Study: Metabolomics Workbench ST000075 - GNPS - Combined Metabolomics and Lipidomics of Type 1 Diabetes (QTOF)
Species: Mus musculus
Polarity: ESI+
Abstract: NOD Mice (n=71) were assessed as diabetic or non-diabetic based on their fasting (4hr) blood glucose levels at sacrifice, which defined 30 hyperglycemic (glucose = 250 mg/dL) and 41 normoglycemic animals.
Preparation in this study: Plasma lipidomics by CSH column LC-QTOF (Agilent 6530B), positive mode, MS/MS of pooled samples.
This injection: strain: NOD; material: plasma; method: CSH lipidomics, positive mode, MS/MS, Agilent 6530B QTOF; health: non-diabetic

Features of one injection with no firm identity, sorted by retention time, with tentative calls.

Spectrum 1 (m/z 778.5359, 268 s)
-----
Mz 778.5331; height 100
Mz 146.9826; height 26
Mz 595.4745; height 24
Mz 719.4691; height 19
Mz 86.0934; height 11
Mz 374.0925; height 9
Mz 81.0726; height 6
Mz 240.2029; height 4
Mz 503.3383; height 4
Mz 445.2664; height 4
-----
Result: Ion formula probably C42H78NNaO8P+.

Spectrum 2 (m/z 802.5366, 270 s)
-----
Mz 802.5390; height 100; ann C44H78NNaO8P+ (precursor)
Mz 743.4594; height 54; ann C41H69NaO8P+ (C3H9N lost)
Mz 184.0741; height 40
Mz 619.4609; height 39
Mz 146.9809; height 22; ann C2H5NaO4P+
Mz 86.1003; height 17
Mz 257.2447; height 14
Mz 184.1120; height 9; ann C13H14N+
Mz 745.2560; height 8
Mz 325.0610; height 5
-----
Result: Likely formula C44H78NO8P ([M+Na]+, ion C44H78NNaO8P+). Class: Glycerophospholipids.

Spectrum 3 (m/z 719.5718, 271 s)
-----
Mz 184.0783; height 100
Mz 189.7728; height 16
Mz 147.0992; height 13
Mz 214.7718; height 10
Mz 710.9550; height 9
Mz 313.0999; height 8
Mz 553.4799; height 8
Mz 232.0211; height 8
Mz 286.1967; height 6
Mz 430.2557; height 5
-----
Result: Ion formula probably C39H80N2O7P+. Some main peaks are unassigned, so the spectrum may be mixed.
